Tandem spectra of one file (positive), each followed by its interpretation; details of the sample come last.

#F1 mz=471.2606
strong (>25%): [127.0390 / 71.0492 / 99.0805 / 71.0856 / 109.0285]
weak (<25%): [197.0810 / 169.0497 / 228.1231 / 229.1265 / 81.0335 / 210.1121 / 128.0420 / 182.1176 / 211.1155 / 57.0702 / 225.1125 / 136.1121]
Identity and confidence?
Tentative composition C24H39O9+. Observed at 9.2 min.
Peak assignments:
- 197.0810 C10H13O4+
- 169.0497 C8H9O4+
- 127.0390 C6H7O3+
- 109.0285 C6H5O2+
- 99.0805 C6H11O+
- 81.0335 C5H5O+
- 71.0856 C5H11+
- 71.0492 C4H7O+

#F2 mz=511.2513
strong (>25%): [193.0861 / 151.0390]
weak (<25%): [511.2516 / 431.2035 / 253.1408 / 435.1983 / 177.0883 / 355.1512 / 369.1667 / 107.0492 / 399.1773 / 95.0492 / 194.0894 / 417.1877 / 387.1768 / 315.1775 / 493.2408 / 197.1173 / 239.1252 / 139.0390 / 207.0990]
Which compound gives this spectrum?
Fragments with one fitting formula: 107.0492 C7H7O+, 95.0492 C6H7O+. Observed at 5.6 min.

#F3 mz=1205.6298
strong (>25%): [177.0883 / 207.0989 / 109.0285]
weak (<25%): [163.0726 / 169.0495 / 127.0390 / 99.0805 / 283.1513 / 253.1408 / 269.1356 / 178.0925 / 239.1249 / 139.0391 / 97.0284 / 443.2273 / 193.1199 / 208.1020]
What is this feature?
Fragments with one fitting formula: 169.0495 C8H9O4+, 127.0390 C6H7O3+, 109.0285 C6H5O2+, 99.0805 C6H11O+. Observed at 9.2 min.

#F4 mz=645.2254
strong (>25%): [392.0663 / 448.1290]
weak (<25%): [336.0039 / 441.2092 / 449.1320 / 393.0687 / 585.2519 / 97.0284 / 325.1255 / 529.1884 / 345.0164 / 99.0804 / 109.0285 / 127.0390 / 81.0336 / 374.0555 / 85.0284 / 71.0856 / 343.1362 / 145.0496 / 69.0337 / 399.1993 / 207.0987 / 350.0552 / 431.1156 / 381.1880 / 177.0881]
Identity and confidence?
Fragments with one fitting formula: 109.0285 C6H5O2+, 99.0804 C6H11O+, 97.0284 C5H5O2+. Observed at 5.5 min.

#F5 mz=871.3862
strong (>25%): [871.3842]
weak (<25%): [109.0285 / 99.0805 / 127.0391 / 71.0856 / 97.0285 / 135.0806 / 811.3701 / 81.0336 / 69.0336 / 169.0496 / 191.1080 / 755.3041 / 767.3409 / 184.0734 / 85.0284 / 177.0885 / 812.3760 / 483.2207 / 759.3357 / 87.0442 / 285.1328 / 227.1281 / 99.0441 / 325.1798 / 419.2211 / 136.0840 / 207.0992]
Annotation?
Fragments with one fitting formula: 169.0496 C8H9O4+, 135.0806 C9H11O+, 127.0391 C6H7O3+, 109.0285 C6H5O2+, 99.0805 C6H11O+, 99.0441 C5H7O2+, 97.0285 C5H5O2+, 87.0442 C4H7O2+, 85.0284 C4H5O2+, 81.0336 C5H5O+, 71.0856 C5H11+, 69.0336 C4H5O+. Observed at 7.6 min.

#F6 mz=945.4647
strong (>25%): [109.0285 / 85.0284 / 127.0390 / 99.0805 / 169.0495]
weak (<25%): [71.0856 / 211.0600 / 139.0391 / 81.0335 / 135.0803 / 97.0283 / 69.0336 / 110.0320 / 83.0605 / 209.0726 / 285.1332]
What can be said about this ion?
Fragments with one fitting formula: 169.0495 C8H9O4+, 139.0391 C7H7O3+, 135.0803 C9H11O+, 127.0390 C6H7O3+, 109.0285 C6H5O2+, 99.0805 C6H11O+, 97.0283 C5H5O2+, 85.0284 C4H5O2+, 81.0335 C5H5O+, 71.0856 C5H11+. Observed at 8.8 min.

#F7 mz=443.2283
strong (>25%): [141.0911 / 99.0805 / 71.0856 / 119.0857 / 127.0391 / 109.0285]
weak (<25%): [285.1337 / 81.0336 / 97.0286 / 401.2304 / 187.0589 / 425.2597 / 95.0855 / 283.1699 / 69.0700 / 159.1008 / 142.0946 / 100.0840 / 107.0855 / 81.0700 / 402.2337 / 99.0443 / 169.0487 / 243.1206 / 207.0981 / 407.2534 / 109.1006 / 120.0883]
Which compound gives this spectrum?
Tentative composition C22H35O9+. Observed at 6.3 min.
Peak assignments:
- 285.1337 C14H21O6+ loss of C8H14O3
- 283.1699 C19H23O2+ loss of C3H12O7
- 159.1008 C8H15O3+
- 141.0911 C8H13O2+
- 127.0391 C6H7O3+
- 119.0857 C9H11+
- 109.0285 C6H5O2+
- 107.0855 C8H11+
- 99.0805 C6H11O+
- 99.0443 C5H7O2+
- 97.0286 C5H5O2+
- 95.0855 C7H11+
- 81.0700 C6H9+
- 81.0336 C5H5O+
- 71.0856 C5H11+
- 69.0700 C5H9+

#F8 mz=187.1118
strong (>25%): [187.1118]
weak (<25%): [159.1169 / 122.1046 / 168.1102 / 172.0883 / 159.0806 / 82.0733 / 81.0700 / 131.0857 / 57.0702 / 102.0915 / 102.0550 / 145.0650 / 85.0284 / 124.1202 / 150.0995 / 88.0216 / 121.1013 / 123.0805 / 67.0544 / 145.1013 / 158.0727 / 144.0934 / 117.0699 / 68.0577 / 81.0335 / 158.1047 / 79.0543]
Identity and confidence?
Tentative composition C13H15O+. Observed at 6.3 min.
Peak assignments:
- 187.1118 C13H15O+ (precursor)
- 172.0883 C12H12O+•
- 159.1169 C12H15+ loss of CO
- 159.0806 C11H11O+ loss of C2H4
- 158.0727 C11H10O+•
- 145.1013 C11H13+ loss of C2H2O
- 145.0650 C10H9O+ loss of C3H6
- 144.0934 C11H12+•
- 131.0857 C10H11+ loss of C3H4O
- 123.0805 C8H11O+ loss of C5H4
- 121.1013 C9H13+ loss of C4H2O
- 117.0699 C9H9+ loss of C4H6O
- 81.0700 C6H9+ loss of C7H6O
- 81.0335 C5H5O+ loss of C8H10
- 79.0543 C6H7+ loss of C7H8O
- 67.0544 C5H7+ loss of C8H8O
- 57.0702 C4H9+ loss of C9H6O

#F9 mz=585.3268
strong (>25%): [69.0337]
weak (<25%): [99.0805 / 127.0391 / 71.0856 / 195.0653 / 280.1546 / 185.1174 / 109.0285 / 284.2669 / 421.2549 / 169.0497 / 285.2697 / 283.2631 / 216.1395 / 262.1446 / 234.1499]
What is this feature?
Fragments with one fitting formula: 127.0391 C6H7O3+, 109.0285 C6H5O2+, 99.0805 C6H11O+, 71.0856 C5H11+, 69.0337 C4H5O+. Observed at 8.4 min.

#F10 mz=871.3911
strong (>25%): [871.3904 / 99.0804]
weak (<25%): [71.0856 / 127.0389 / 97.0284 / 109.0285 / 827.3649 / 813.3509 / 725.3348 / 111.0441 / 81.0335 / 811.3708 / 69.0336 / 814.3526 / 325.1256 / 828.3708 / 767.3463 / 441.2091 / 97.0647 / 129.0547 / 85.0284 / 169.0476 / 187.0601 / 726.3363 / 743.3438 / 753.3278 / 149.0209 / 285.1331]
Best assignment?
Neutral losses: C2H4O2 to 811.3708, C6H10O4 to 725.3348. Fragments with one fitting formula: 129.0547 C6H9O3+, 127.0389 C6H7O3+, 111.0441 C6H7O2+, 109.0285 C6H5O2+, 99.0804 C6H11O+, 97.0647 C6H9O+, 97.0284 C5H5O2+, 85.0284 C4H5O2+, 81.0335 C5H5O+, 71.0856 C5H11+, 69.0336 C4H5O+. Observed at 7.2 min.

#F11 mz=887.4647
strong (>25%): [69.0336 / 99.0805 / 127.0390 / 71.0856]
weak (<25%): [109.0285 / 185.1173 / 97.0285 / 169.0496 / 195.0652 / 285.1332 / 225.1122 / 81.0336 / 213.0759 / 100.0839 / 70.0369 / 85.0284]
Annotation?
Tentative composition C44H71O18+. Observed at 8.4 min.
Peak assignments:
- 285.1332 C14H21O6+
- 225.1122 C12H17O4+
- 195.0652 C10H11O4+
- 185.1173 C10H17O3+
- 169.0496 C8H9O4+
- 127.0390 C6H7O3+
- 109.0285 C6H5O2+
- 99.0805 C6H11O+
- 97.0285 C5H5O2+
- 71.0856 C5H11+
- 69.0336 C4H5O+
Candidates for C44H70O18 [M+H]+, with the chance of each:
- schidigera-saponin C1, C=C1CCC2(OC1)OC1CC3C4CCC5CC(OC6OC(CO)C(O)C(OC7OCC(O)C(O)C7O)C6OC6OC(CO)C(O)C(O)C6O)C(O)CC5(C)C4CCC3(C)C1C2C, p=12%
- CC1CCC2(OC1)OC1CC3C4CC(=O)C5CC(OC6OC(COC7OCC(O)C(O)C7O)C(O)C(OC7OC(CO)C(O)C(O)C7O)C6O)CCC5(C)C4CCC3(C)C1C2C, p=3%
- not listed, p=85%

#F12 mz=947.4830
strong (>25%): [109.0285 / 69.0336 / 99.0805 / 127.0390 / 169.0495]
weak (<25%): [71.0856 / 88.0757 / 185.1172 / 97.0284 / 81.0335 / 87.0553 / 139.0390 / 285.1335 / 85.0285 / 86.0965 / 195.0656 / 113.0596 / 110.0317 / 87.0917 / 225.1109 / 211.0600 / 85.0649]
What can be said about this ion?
Fragments with one fitting formula: 169.0495 C8H9O4+, 139.0390 C7H7O3+, 127.0390 C6H7O3+, 109.0285 C6H5O2+, 99.0805 C6H11O+, 97.0284 C5H5O2+, 88.0757 C4H10NO+, 87.0553 C3H7N2O+, 86.0965 C5H12N+, 85.0285 C4H5O2+, 81.0335 C5H5O+, 71.0856 C5H11+, 69.0336 C4H5O+. Observed at 8.7 min.

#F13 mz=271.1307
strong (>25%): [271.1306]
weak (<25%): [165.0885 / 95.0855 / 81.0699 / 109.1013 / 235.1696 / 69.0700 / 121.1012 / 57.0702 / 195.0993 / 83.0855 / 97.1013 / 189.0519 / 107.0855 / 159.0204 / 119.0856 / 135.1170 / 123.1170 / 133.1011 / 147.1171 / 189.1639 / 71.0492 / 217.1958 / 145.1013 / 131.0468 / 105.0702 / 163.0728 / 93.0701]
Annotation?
Tentative composition C15H20NaO3+. Observed at 5.0 min.
Peak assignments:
- 271.1306 C15H20NaO3+ (precursor)
- 195.0993 C9H16NaO3+ loss of C6H4
- 189.0519 C9H10NaO3+ loss of C6H10
- 165.0885 C8H14NaO2+ loss of C7H6O
- 163.0728 C8H12NaO2+ loss of C7H8O
- 147.1171 C11H15+ loss of C4H5NaO3
- 145.1013 C11H13+ loss of C4H7NaO3
- 135.1170 C10H15+ loss of C5H5NaO3
- 133.1011 C10H13+ loss of C5H7NaO3
- 131.0468 C7H8NaO+ loss of C8H12O2
- 123.1170 C9H15+ loss of C6H5NaO3
- 121.1012 C9H13+ loss of C6H7NaO3
- 119.0856 C9H11+ loss of C6H9NaO3
- 109.1013 C8H13+ loss of C7H7NaO3
- 107.0855 C8H11+ loss of C7H9NaO3
- 105.0702 C8H9+ loss of C7H11NaO3
- 97.1013 C7H13+ loss of C8H7NaO3
- 95.0855 C7H11+ loss of C8H9NaO3
- 93.0701 C7H9+ loss of C8H11NaO3
- 83.0855 C6H11+ loss of C9H9NaO3
- 81.0699 C6H9+ loss of C9H11NaO3
- 71.0492 C4H7O+
- 69.0700 C5H9+
- 57.0702 C4H9+

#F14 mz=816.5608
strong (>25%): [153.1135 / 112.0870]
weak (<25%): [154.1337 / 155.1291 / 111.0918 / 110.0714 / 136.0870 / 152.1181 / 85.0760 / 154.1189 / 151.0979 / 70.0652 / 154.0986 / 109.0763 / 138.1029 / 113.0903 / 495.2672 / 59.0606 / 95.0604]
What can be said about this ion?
Fragments with one fitting formula: 155.1291 C7H15N4+, 154.1337 C8H16N3+, 153.1135 C7H13N4+, 152.1181 C8H14N3+, 151.0979 C7H11N4+, 136.0870 C7H10N3+, 112.0870 C5H10N3+, 111.0918 C6H11N2+, 110.0714 C5H8N3+, 85.0760 C4H9N2+, 70.0652 C4H8N+. Observed at 11.3 min.

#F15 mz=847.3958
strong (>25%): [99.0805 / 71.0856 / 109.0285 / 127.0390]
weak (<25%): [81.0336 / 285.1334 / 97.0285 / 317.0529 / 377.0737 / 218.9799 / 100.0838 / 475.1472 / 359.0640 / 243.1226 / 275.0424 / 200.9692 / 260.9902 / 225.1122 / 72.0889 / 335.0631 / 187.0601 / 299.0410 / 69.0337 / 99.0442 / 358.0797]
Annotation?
[M+H]+ of C40H62O19; a weak lead is CCC(C)CC(=O)OCC1OC(OC2(COC(C)=O)OC(COC(C)=O)C(OC(C)=O)C2OC(C)=O)C(OC(C)=O)C(OC(=O)CC(C)CC)C1OC(=O)CC(C)CC or something close to it. Observed at 8.3 min.
Peak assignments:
- 285.1334 C14H21O6+
- 127.0390 C6H7O3+
- 109.0285 C6H5O2+
- 99.0805 C6H11O+
- 97.0285 C5H5O2+
- 81.0336 C5H5O+
- 71.0856 C5H11+

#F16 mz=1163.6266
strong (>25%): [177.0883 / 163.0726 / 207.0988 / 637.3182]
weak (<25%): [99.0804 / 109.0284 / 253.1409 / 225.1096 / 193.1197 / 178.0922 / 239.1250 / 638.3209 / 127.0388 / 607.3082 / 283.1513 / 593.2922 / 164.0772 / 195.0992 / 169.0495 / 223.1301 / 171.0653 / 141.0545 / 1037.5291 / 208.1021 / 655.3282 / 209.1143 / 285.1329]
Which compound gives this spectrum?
Fragments with one fitting formula: 109.0284 C6H5O2+, 99.0804 C6H11O+. Observed at 8.6 min.

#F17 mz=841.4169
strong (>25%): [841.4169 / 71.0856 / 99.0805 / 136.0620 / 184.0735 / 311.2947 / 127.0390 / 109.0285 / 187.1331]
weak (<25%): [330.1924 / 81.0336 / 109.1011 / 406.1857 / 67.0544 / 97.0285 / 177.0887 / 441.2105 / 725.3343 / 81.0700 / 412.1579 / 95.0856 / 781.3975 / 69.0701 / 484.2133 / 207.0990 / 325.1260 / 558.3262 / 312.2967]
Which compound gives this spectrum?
Fragments with one fitting formula: 136.0620 C5H6N5+, 127.0390 C6H7O3+, 109.1011 C8H13+, 109.0285 C6H5O2+, 99.0805 C6H11O+, 97.0285 C5H5O2+, 95.0856 C7H11+, 81.0700 C6H9+, 81.0336 C5H5O+, 71.0856 C5H11+, 69.0701 C5H9+, 67.0544 C5H7+. Commonly read as 136.0620 (protonated adenine), though other structures fit. Observed at 9.4 min.

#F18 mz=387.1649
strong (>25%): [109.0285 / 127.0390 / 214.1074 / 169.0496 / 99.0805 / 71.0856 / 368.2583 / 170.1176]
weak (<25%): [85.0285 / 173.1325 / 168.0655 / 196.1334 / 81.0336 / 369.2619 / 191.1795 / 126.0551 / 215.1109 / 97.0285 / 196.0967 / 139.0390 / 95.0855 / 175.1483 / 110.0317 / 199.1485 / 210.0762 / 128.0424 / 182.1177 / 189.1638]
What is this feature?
Tentative composition C18H27O9+. Observed at 8.1 min.
Peak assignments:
- 199.1485 C15H19+ loss of C3H8O9
- 191.1795 C14H23+ loss of C4H4O9
- 175.1483 C13H19+
- 173.1325 C13H17+
- 169.0496 C8H9O4+
- 139.0390 C7H7O3+
- 127.0390 C6H7O3+
- 109.0285 C6H5O2+
- 99.0805 C6H11O+
- 97.0285 C5H5O2+
- 95.0855 C7H11+
- 85.0285 C4H5O2+
- 81.0336 C5H5O+
- 71.0856 C5H11+

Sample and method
Sample origin: Alternaria
Acquired on: Q Exactive
Study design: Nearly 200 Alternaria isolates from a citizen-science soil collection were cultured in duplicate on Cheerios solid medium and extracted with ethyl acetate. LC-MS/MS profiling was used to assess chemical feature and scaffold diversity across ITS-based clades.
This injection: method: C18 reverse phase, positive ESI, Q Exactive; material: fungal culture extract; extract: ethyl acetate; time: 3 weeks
Title: Chemical and Genetic Fungal Diversity
